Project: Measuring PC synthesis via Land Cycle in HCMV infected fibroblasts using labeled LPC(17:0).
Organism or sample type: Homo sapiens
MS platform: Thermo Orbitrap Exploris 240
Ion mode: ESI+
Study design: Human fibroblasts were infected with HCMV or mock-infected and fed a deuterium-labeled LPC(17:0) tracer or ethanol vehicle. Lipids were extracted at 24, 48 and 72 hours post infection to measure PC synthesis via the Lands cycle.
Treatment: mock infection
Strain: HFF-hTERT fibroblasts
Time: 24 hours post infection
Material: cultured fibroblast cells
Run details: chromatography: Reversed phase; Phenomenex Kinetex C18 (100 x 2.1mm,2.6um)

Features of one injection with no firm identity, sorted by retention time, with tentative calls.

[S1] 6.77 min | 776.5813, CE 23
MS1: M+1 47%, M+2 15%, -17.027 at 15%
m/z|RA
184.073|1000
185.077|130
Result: Tentatively the lipid PC 34:1;O (C42H82NO9P, [M+H]+). This scan alone may not settle the call. Estimated probability 0.58.
Annotated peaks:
184.073 C5H15NO4P+

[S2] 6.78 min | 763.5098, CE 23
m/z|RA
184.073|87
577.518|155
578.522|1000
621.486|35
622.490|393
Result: Best ion formula, uncertain: C43H73NO8P+. The selected precursor is its M+1 isotope peak. The spectrum may be mixed.

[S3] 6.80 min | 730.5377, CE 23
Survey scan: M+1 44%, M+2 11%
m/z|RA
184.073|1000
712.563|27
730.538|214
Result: C40H77NO8P+; most likely C40H76NO8P as [M+H]+. No structure assigned. Estimated probability 0.90.
Annotated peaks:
184.073 C5H15NO4P+
730.538 precursor

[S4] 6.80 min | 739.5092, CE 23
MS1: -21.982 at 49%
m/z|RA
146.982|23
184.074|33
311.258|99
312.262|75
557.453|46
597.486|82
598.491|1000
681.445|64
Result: The ion is C41H73NO8P+. The selected precursor is its M+1 isotope peak.

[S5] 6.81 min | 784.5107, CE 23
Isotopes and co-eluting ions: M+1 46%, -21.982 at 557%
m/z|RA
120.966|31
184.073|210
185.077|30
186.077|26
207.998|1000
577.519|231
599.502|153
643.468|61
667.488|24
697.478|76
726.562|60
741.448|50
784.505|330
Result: C40H76NNaO10P+; most likely C40H76NO10P as [M+Na]+. No structure assigned. Estimated probability 0.79.
Annotated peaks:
207.998 C3H8NNaO6P+
577.519 C37H69O4+
697.478 C37H71NaO8P+ (C3H5NO2 lost)
784.505 precursor

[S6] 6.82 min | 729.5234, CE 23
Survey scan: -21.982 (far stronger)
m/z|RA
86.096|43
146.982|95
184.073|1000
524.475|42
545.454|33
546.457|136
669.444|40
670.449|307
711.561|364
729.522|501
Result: Best ion formula, uncertain: C38H76NNaO8P+. Likely class: Glycerophospholipids. The selected precursor is its M+1 isotope peak. Estimated probability 0.85.

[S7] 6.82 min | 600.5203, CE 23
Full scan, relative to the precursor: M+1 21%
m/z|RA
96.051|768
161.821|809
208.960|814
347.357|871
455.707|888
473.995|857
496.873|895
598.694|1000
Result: Reads as inorganic or metal-containing ion. Estimated probability 0.65.

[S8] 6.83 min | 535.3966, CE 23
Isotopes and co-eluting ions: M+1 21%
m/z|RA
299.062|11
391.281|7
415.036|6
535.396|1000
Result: The ion is C30H56NaO6+. This ion alone may not settle the call.

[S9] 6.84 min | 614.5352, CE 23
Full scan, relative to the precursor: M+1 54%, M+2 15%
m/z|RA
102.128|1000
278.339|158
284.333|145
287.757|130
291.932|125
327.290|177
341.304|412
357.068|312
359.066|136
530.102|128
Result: Best ion formula, uncertain: C36H72NO6+. Estimated probability 0.80.
Annotated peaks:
327.290 C20H39O3+
341.304 C21H41O3+

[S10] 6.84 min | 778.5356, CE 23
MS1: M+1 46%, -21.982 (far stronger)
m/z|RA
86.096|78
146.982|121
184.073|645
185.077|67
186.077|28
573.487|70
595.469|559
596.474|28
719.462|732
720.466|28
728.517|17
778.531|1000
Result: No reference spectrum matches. Formula: undetermined. Precursor loses C3H9N to 719.462.

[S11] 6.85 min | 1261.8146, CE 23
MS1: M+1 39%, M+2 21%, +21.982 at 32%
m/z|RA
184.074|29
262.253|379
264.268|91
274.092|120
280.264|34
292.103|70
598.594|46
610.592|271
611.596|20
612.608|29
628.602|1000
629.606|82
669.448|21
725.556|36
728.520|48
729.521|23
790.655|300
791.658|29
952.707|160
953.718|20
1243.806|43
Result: The ion is C65H117N2O21+. Much of the strong signal is not assigned to this ion.

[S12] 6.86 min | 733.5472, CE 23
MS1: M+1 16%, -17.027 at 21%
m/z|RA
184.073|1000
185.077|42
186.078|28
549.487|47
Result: Tentatively the lipid PC 29:0 (C37H74NO8P, [M+CH3CN+H]+). This ion alone may not settle the call. Estimated probability 0.53.
Annotated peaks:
184.073 C5H15NO4P+
549.487 C35H65O4+ (C4H13N2O4P lost)

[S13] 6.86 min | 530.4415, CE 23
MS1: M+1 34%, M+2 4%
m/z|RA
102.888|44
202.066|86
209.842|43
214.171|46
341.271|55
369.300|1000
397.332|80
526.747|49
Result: Best ion formula, uncertain: C30H60NO6+.
Annotated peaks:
369.300 C22H41O4+ (C8H19NO2 lost)
397.332 C24H45O4+ (C6H15NO2 lost)

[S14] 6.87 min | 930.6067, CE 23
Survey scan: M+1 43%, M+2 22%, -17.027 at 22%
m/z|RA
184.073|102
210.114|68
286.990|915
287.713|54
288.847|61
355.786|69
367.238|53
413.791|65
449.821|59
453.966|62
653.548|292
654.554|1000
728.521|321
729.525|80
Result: Best ion formula, uncertain: C49H89NO13P+. This scan alone may not settle the call. Estimated probability 0.79.
Annotated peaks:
184.073 C5H15NO4P+
728.521 C40H75NO8P+

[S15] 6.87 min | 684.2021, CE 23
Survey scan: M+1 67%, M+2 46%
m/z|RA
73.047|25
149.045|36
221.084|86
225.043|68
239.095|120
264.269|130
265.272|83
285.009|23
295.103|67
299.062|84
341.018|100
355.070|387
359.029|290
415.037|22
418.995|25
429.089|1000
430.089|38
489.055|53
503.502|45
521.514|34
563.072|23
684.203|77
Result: Reads as siloxane background ion. Estimated probability 0.95.

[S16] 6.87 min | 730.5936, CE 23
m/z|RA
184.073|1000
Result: Lipid SM 36:2;O2 (C41H81N2O6P, [M+H]+); chains and positions are not fixed. The selected precursor is its M+1 isotope peak. Estimated probability 0.93. The spectrum may be mixed.

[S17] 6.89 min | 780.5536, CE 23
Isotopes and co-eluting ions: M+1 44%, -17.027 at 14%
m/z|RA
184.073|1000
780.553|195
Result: C44H79NO8P+; most likely C44H78NO8P as [M+H]+. No structure assigned. Likely class: Glycerophospholipids. This scan alone may not settle the call. Estimated probability 0.84.
Annotated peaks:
184.073 C5H15NO4P+
780.553 precursor

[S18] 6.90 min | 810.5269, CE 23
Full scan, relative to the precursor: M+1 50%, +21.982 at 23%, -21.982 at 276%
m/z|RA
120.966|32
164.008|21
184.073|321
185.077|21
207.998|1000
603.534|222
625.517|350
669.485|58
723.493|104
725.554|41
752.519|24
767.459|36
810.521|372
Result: Probably PS 36:2, C42H78NO10P, as [M+Na]+. This ion alone may not settle the call. Estimated probability 0.84.
Annotated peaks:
207.998 C3H8NNaO6P+
603.534 C39H71O4+
723.493 C39H73NaO8P+ (C3H5NO2 lost)
810.521 precursor

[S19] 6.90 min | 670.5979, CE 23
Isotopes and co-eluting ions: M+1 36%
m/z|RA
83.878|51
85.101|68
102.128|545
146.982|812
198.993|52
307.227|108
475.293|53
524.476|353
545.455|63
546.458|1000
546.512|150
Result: Best ion formula, uncertain: C40H80NO6+. This scan alone may not settle the call.

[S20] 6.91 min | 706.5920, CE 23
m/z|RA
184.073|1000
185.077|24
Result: Probably SM 34:0;O2, C39H81N2O6P, as [M+H]+. The selected precursor is its M+1 isotope peak. Estimated probability 0.78. The spectrum may be mixed.

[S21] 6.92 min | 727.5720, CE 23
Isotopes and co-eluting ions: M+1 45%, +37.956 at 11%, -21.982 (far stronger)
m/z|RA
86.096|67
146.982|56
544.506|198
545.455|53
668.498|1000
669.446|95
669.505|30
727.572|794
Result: C39H81N2NaO6P+; most likely C39H81N2O6P as [M+Na]+. No structure assigned. Estimated probability 0.83.
Annotated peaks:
86.096 C5H12N+
146.982 C2H5NaO4P+
544.506 C34H67NNaO2+ (C5H14NO4P lost)
668.498 C36H72NNaO6P+ (C3H9N lost)
727.572 precursor

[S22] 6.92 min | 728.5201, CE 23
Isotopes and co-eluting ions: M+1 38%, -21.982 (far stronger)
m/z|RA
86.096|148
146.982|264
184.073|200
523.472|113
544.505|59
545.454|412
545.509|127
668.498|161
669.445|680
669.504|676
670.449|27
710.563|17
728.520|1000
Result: Best ion formula, uncertain: C38H76NNaO8P+. Likely class: Glycerophospholipids. This scan alone may not settle the call. Estimated probability 0.85.
Annotated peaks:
86.096 C5H12N+
146.982 C2H5NaO4P+
523.472 C33H63O4+
544.505 C34H67NNaO2+ (C4H9O6P lost)
545.454 C33H62NaO4+ (C5H14NO4P lost)
668.498 C36H72NNaO6P+ (C2H4O2 lost)
669.445 C35H67NaO8P+ (C3H9N lost)
728.520 precursor
